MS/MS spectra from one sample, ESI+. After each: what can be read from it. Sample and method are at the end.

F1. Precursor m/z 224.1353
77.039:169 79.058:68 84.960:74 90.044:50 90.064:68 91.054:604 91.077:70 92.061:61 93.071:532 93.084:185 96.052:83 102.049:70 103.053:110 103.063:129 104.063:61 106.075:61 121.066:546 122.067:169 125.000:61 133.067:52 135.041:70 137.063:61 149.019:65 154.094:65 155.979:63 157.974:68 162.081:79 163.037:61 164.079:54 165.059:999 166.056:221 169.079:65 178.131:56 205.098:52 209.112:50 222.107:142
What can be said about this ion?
Formula candidates: C9H22NO3S+ (score 0.20, explains 58%). Neutral losses: C3H9N to 165.059. Low-mass fragments fit 91.077 C4H11O2+. Retention 510 s.

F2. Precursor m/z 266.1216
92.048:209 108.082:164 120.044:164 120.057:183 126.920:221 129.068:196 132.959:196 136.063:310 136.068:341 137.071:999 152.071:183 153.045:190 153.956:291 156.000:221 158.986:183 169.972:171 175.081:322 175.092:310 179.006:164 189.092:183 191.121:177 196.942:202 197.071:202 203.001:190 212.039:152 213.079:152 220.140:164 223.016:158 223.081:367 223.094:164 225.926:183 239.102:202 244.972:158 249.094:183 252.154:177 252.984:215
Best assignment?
Neutral losses: NH3 to 249.094. Low-mass fragments fit 108.082 C7H10N+. Retention 492 s.

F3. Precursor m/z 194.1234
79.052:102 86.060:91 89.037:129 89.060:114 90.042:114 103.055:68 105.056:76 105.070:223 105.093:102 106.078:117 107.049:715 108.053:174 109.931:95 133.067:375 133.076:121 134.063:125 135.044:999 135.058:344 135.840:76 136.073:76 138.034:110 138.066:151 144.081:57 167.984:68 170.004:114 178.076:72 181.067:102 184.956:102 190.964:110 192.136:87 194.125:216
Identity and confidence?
Low-mass fragments fit 89.060 C4H9O2+. Retention 473 s.

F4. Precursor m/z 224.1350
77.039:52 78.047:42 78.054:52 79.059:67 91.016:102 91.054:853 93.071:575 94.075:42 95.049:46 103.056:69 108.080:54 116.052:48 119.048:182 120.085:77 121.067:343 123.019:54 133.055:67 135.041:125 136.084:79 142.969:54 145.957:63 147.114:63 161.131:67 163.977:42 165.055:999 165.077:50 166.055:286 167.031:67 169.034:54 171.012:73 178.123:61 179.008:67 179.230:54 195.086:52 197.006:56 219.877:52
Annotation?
Low-mass fragments fit 78.054 C2H8NO2+. Retention 486 s.

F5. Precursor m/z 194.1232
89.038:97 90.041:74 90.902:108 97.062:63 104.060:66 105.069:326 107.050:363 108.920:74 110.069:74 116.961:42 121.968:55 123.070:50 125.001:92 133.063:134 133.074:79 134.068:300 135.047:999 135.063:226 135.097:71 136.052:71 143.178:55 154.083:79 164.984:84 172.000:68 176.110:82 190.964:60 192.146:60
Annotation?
Neutral losses: C3H9N to 135.047. Retention 509 s.

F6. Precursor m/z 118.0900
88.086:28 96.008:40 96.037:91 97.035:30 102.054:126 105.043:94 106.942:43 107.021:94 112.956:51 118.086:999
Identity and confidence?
No confident match or formula. Retention 508 s.

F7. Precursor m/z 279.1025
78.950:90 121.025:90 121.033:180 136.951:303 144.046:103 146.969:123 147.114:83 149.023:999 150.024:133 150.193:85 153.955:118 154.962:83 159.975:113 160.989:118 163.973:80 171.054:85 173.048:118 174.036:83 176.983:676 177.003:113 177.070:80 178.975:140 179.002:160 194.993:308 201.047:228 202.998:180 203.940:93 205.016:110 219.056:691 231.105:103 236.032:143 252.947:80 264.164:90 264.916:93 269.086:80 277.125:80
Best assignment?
Formula candidates: C13H16ClN4O+ (score 0.26, explains 57%). Retention 473 s.

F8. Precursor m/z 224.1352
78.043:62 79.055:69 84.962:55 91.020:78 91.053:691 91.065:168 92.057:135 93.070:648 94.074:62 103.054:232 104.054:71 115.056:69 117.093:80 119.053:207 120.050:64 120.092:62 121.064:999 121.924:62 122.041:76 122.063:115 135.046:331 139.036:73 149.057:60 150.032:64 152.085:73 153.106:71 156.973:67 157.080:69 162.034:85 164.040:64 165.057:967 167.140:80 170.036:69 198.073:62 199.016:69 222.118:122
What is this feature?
Formula candidates: C9H22NO3S+ (score 0.13, explains 71%). Retention 455 s.

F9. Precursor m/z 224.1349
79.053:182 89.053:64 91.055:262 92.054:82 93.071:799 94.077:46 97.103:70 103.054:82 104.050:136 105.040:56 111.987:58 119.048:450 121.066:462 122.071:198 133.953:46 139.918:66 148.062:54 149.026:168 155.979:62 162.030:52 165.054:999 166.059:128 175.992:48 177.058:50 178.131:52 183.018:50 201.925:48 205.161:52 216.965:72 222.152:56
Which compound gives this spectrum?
Unassigned. Retention 497 s.

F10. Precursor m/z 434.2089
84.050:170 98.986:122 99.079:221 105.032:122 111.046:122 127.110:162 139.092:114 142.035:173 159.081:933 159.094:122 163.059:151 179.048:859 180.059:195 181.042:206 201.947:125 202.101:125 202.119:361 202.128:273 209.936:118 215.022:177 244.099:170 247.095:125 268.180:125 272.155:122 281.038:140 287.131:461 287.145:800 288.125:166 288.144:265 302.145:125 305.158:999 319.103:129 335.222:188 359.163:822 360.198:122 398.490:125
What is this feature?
Neutral losses: C6H10O4 to 288.144, C6H10O5 to 272.155. Low-mass fragments fit 111.046 C6H7O2+. Retention 519 s.

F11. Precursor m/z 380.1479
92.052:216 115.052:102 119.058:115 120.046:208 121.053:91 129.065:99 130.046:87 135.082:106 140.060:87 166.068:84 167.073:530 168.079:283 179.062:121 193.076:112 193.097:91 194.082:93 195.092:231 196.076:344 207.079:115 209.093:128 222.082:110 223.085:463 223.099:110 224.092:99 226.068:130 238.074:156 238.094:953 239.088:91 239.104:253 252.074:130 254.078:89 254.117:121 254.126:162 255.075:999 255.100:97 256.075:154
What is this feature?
Formula candidates: C17H22N3O7+ (score 0.20, explains 95%). Retention 489 s.

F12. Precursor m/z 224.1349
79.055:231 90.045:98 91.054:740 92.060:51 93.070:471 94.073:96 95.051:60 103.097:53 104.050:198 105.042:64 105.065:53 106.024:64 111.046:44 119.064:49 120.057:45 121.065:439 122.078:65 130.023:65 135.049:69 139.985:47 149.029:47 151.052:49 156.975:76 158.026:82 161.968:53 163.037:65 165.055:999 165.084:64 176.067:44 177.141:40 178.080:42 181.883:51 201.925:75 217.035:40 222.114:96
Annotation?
Low-mass fragments fit 103.097 C3H11N4+. Retention 449 s.

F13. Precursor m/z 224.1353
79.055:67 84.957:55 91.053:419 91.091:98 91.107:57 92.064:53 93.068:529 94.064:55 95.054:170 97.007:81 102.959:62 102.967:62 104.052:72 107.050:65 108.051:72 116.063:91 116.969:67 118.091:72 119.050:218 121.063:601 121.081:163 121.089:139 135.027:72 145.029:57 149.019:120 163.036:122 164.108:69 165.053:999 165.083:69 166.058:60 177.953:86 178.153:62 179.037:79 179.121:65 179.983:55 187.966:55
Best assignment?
No annotation. Retention 477 s.

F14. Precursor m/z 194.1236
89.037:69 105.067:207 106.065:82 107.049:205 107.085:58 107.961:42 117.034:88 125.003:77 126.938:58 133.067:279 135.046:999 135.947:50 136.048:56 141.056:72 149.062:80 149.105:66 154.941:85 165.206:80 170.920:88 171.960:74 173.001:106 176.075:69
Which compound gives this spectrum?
Formula candidates: C8H20NO2S+ (score 0.12, explains 38%). Retention 531 s.

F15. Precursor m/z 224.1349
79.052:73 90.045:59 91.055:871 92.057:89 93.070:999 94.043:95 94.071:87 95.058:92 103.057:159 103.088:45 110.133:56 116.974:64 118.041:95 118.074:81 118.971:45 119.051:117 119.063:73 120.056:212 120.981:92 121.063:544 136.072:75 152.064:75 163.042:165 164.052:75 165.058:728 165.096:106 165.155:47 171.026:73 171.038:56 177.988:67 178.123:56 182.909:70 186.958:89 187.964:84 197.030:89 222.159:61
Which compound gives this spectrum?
Formula candidates: C9H22NO3S+ (score 0.14, explains 68%). Retention 483 s.

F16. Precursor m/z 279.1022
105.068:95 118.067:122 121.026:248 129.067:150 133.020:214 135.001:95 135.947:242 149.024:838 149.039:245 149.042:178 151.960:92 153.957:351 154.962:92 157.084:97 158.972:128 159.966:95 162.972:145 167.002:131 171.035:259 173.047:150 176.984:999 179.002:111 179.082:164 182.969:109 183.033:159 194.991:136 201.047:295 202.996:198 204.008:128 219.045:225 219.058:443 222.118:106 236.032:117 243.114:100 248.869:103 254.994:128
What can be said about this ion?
Formula candidates: C10H19N2O5S+ (score 0.09, explains 82%). Retention 526 s.
